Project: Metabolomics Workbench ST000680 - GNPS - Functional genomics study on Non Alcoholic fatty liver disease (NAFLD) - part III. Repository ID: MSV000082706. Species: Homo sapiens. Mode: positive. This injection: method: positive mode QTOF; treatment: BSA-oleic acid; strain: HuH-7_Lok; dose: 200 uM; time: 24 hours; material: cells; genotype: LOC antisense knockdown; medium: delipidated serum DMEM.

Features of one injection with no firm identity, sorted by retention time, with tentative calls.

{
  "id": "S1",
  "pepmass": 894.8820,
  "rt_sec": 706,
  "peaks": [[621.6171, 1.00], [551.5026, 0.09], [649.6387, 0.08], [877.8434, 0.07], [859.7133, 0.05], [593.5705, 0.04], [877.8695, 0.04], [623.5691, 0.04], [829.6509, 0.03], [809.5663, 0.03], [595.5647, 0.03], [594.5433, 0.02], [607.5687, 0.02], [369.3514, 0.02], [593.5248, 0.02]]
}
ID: Best ion formula, uncertain: C57H116NO5+.
Peak formulas, by exact mass: 621.6171 C41H81O3+

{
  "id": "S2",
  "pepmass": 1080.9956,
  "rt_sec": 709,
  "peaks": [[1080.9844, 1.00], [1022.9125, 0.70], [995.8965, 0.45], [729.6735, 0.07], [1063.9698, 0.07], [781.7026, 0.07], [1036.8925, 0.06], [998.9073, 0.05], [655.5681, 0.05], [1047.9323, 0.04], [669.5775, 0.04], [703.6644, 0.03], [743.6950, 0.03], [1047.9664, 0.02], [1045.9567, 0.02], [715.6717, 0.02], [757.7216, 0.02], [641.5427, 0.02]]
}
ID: Best ion formula, uncertain: C70H130NO6+. Confidence 0.77.
Peak formulas, by exact mass: 1080.9844 C70H130NO6+ (precursor) | 1022.9125 C66H120NO6+ (loss of C4H10) | 998.9073 C64H120NO6+ (loss of C6H10) | 995.8965 C65H119O6+ (loss of C5H11N) | 781.7026 C52H93O4+ | 743.6950 C49H91O4+ | 729.6735 C48H89O4+ | 669.5775 C44H77O4+ | 655.5681 C43H75O4+

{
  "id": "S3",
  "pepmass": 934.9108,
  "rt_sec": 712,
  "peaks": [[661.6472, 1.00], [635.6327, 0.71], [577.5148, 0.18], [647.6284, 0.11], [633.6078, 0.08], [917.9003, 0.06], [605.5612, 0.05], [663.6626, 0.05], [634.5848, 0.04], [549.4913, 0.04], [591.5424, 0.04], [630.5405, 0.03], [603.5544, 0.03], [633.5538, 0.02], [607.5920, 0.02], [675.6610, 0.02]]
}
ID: Likely formula C60H116O5 ([M+NH4]+, ion C60H120NO5+). Confidence 0.79.
Peak formulas, by exact mass: 663.6626 C44H87O3+ | 661.6472 C44H85O3+ | 635.6327 C42H83O3+

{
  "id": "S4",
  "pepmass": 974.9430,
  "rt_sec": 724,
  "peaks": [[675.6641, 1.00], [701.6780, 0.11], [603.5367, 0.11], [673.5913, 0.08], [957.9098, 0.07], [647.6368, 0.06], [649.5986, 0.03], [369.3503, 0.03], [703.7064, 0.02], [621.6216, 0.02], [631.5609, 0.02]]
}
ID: Best ion formula, uncertain: C63H124NO5+.
Peak formulas, by exact mass: 701.6780 C47H89O3+ | 675.6641 C45H87O3+ | 647.6368 C43H83O3+

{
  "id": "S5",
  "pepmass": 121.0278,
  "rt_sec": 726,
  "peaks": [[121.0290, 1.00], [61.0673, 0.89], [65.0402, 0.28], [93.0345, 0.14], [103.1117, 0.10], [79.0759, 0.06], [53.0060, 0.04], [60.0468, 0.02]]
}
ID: Composition C7H5O2+; not identified further.
